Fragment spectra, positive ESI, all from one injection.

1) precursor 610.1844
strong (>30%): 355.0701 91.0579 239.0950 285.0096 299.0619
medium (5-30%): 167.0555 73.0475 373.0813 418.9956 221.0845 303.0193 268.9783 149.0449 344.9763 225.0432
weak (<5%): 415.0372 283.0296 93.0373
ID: Reads as siloxane background ion. (p = 0.95). tR 10.3 min.

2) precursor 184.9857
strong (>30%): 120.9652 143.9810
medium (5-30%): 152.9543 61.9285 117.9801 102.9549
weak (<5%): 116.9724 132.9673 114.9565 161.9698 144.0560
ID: Reads as inorganic or metal-containing ion. (p = 0.80). tR 10.4 min.

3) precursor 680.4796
strong (>30%): 495.2664 [C30H40O4P+] 439.2041 [C26H32O4P+] 551.3310 [C34H48O4P+] 607.3929 [C38H56O4P+ loss of C4H11N]
medium (5-30%): 383.1410 [C22H24O4P+] 327.0769 57.0706 [C4H9+ (*C(C)(C)C)] 663.4532 495.1949
ID: [M+NH4]+ of C42H63O4P, probably Tris(2,4-di-tert-butylphenyl)phosphate, CC(C)(C)c1ccc(OP(=O)(Oc2ccc(C(C)(C)C)cc2C(C)(C)C)Oc2ccc(C(C)(C)C)cc2C(C)(C)C)c(C(C)(C)C)c1. (p = 0.84). tR 10.5 min.
Structure candidates for C42H63O4P [M+NH4]+, most likely first: Tris(2,4-di-tert-butylphenyl)phosphate, CC(C)(C)c1ccc(OP(=O)(Oc2ccc(C(C)(C)C)cc2C(C)(C)C)Oc2ccc(C(C)(C)C)cc2C(C)(C)C)c(C(C)(C)C)c1 (0.84); not listed (0.16)

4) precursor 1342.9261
strong (>30%): 495.2664 439.2037 551.3295 663.4538 607.3919
medium (5-30%): 383.1413 [C22H24O4P+] 57.0708 [C4H9+ (*C(C)(C)C)]
weak (<5%): 327.0779
ID: [2M+NH4]+ of C42H63O4P, probably Tris(2,4-di-tert-butylphenyl)phosphate, CC(C)(C)c1ccc(OP(=O)(Oc2ccc(C(C)(C)C)cc2C(C)(C)C)Oc2ccc(C(C)(C)C)cc2C(C)(C)C)c(C(C)(C)C)c1. This ion alone may not settle the call. (p = 0.80). tR 10.5 min.

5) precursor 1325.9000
strong (>30%): 495.2665 439.2036 551.3295 607.3914
medium (5-30%): 383.1411 [C22H24O4P+] 663.4540 57.0708 [C4H9+ (*C(C)(C)C)] 327.0799 [C18H16O4P+]
weak (<5%): 1193.8060 411.3243 1205.1804 170.8696
ID: [2M+H]+ of C42H63O4P, probably Tris(2,4-di-tert-butylphenyl)phosphate, CC(C)(C)c1ccc(OP(=O)(Oc2ccc(C(C)(C)C)cc2C(C)(C)C)Oc2ccc(C(C)(C)C)cc2C(C)(C)C)c(C(C)(C)C)c1. This ion alone may not settle the call. (p = 0.78). tR 10.5 min.

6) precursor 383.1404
strong (>30%): 327.0783 [C18H16O4P+ loss of C4H8]
medium (5-30%): 383.1409 [C22H24O4P+ (precursor)] 57.0708 [C4H9+]
weak (<5%): 233.0374 153.0705 251.0473
ID: [M+H]+ of C22H23O4P; a weak lead is (2-tert-butylphenyl) diphenyl phosphate, CC(C)(C)c1ccccc1OP(=O)(Oc1ccccc1)Oc1ccccc1 or something close to it. (p = 0.51). tR 10.5 min.
Structure candidates for C22H23O4P [M+H]+, most likely first: (2-tert-butylphenyl) diphenyl phosphate, CC(C)(C)c1ccccc1OP(=O)(Oc1ccccc1)Oc1ccccc1 (0.31); (4-tert-butylphenyl) diphenyl phosphate, CC(C)(C)c1ccc(OP(=O)(Oc2ccccc2)Oc2ccccc2)cc1 (0.22); not listed (0.47)

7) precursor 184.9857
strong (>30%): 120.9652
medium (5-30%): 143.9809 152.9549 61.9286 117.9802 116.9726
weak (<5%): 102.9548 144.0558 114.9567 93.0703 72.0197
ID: Reads as inorganic or metal-containing ion. (p = 0.80). tR 10.7 min.

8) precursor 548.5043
strong (>30%): 107.0496 [C7H7O+] 149.0599 [C9H9O2+]
medium (5-30%): 167.0704 [C9H11O3+] 419.3533 [C27H47O3+] 163.1123 [C11H15O+] 57.0708 [C4H9+] 71.0862 [C5H11+]
weak (<5%): 205.1230 219.1741 85.1018 121.0655
ID: [M+NH4]+ of C35H62O3; probably Irganox 1076, CCCCCCCCCCCCCCCCCCOC(=O)CCc1cc(C(C)(C)C)c(O)c(C(C)(C)C)c1 or a near isomer. (p = 0.83). tR 10.9 min.
Structure candidates for C35H62O3 [M+NH4]+, most likely first: Irganox 1076, CCCCCCCCCCCCCCCCCCOC(=O)CCc1cc(C(C)(C)C)c(O)c(C(C)(C)C)c1 (0.83); not listed (0.17)

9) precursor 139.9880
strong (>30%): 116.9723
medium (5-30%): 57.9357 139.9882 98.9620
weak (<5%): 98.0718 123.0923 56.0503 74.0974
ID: Likely nickel adduct ion: NiC4H6N2+. (p = 0.60). tR 11.0 min.

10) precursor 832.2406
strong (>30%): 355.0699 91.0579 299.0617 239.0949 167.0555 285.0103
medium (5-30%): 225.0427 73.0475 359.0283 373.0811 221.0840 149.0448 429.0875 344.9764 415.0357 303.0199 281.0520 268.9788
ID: Reads as siloxane background ion. (p = 0.95). tR 11.3 min.

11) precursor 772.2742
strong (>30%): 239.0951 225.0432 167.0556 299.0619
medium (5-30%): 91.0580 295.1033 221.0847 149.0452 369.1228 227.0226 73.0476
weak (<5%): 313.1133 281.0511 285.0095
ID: Reads as siloxane background ion. (p = 0.95). tR 11.5 min.

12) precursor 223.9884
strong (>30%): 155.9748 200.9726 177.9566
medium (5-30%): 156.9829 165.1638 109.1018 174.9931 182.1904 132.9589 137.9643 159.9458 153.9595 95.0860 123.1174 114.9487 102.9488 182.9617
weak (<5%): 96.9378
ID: Reads as inorganic or metal-containing ion. (p = 0.80). tR 11.8 min.

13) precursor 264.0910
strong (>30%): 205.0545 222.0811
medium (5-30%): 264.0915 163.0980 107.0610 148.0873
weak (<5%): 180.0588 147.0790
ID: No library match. Ranked ion formulas (unconfirmed): C11H14N5OS+ 0.72. The first would be C11H13N5OS as [M+H]+. If C11H14N5OS+: main product ions: 222.0811 C9H12N5S+, 205.0545 C9H9N4S+, 163.0980 C8H11N4+, 148.0873 C8H10N3+, 107.0610 C6H7N2+. Losses from the precursor: C2H2O to 222.0811. tR 11.8 min.

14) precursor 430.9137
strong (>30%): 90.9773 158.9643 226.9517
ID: Likely salt cluster ion: C6H6O12Na7+. (p = 0.84). tR 11.8 min.

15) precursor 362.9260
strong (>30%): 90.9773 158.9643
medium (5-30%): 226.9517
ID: Likely salt cluster ion: C5H5O10Na6+. (p = 0.94). tR 11.8 min.

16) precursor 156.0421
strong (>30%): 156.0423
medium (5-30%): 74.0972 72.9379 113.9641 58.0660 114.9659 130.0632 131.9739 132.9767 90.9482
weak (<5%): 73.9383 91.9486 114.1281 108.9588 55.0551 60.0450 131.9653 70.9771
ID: Reads as inorganic or metal-containing ion. This scan alone may not settle the call. (p = 0.78). tR 11.8 min.

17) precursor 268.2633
strong (>30%): 268.2637 [C17H34NO+ (precursor)] 226.2532 [C15H32N+ loss of C2H2O] 69.0706 [C5H9+] 83.0862 [C6H11+]
medium (5-30%): 97.1018 [C7H13+] 60.0452 [C2H6NO+] 111.1173 [C8H15+] 57.0707 [C4H9+] 55.0551 [C4H7+] 71.0863 [C5H11+] 125.1330 [C9H17+] 85.1018 [C6H13+]
weak (<5%): 139.1482 [C10H19+] 100.1128 [C6H14N+] 80.9484 209.2266 [C15H29+ loss of C2H5NO] 72.0814 81.0705
ID: Best ion formula, uncertain: C17H34NO+. (p = 0.88). tR 11.8 min.

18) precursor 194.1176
strong (>30%): 194.1178 [C11H16NO2+ (precursor)] 135.0443 [C8H7O2+ loss of C3H9N]
medium (5-30%): 111.9688 58.0660 [C3H8N+] 129.9792
weak (<5%): 70.9425 107.0495 [C7H7O+ loss of C4H9NO] 88.9528
ID: Tentatively (4-carboxyphenyl)methyl-trimethylazanium, C[N+](C)(C)Cc1ccc(C(=O)O)cc1 (C11H16NO2, [M]+). (p = 0.57). tR 11.9 min.
Structure candidates for C11H16NO2 [M]+, most likely first: (4-carboxyphenyl)methyl-trimethylazanium, C[N+](C)(C)Cc1ccc(C(=O)O)cc1 (0.57); (3-carboxyphenyl)methyl-trimethylazanium, C[N+](C)(C)Cc1cccc(C(=O)O)c1 (0.06); not listed (0.37)

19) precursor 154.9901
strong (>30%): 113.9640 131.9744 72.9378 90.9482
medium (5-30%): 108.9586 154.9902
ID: Reads as inorganic or metal-containing ion. (p = 0.80). tR 11.9 min.

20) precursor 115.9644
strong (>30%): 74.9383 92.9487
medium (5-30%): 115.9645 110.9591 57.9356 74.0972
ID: Reads as inorganic or metal-containing ion. (p = 0.80). tR 11.9 min.

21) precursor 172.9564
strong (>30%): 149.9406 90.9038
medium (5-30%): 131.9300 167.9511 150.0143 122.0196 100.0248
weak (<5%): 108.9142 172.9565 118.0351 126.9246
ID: Reads as inorganic or metal-containing ion. (p = 0.80). tR 11.9 min.

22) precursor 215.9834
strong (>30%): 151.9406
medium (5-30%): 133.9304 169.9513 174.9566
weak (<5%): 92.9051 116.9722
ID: Reads as inorganic or metal-containing ion. (p = 0.80). tR 11.9 min.

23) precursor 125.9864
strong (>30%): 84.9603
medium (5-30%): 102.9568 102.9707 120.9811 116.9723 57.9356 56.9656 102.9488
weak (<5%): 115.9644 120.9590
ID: Reads as inorganic or metal-containing ion. (p = 0.80). tR 11.9 min.

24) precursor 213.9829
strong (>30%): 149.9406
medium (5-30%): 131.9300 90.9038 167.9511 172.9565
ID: Reads as inorganic or metal-containing ion. (p = 0.80). tR 11.9 min.

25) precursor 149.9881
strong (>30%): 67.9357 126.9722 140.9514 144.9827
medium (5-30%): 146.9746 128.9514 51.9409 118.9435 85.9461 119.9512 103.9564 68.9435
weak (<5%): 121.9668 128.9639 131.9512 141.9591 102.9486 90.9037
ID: Reads as inorganic or metal-containing ion. (p = 0.80). tR 11.9 min.

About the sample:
Organism or sample type: Homo sapiens
Instrument: Q Exactive
Study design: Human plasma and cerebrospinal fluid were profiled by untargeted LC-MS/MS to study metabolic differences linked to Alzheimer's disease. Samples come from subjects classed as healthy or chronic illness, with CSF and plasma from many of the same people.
Clinical group: healthy
Extract: methanol-water (4:1)
Method: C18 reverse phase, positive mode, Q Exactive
Material: cerebrospinal fluid
Project: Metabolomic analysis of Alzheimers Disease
